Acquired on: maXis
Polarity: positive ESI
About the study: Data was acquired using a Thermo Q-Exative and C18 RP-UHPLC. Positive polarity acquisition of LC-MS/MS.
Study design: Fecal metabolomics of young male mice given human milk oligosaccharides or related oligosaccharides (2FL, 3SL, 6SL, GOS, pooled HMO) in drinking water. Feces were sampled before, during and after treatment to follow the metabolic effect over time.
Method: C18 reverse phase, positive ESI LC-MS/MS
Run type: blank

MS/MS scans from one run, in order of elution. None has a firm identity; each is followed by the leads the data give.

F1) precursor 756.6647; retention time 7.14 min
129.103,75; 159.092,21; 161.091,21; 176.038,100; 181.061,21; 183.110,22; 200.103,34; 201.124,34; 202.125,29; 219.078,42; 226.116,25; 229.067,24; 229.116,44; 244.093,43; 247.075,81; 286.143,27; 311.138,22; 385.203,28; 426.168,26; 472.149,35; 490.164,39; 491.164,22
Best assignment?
Low-mass fragments fit 161.091 C6H13N2O3+. No formula scored well. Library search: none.

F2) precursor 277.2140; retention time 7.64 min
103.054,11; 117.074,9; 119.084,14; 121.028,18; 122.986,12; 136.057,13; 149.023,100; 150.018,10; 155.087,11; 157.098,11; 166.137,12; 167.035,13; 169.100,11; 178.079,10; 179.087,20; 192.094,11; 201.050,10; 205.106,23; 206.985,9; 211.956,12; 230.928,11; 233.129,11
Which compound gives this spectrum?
Low-mass fragments fit 103.054 C8H7+. No formula scored well. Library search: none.

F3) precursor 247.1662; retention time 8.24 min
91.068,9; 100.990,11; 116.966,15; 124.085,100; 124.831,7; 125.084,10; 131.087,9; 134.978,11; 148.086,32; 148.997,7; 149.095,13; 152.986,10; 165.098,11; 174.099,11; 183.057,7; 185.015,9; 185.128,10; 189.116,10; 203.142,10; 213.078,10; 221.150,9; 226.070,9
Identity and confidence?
Best ion formula, uncertain: C12H19N6+. This scan alone may not settle the call. Some main peaks are unassigned, so the spectrum may be mixed.
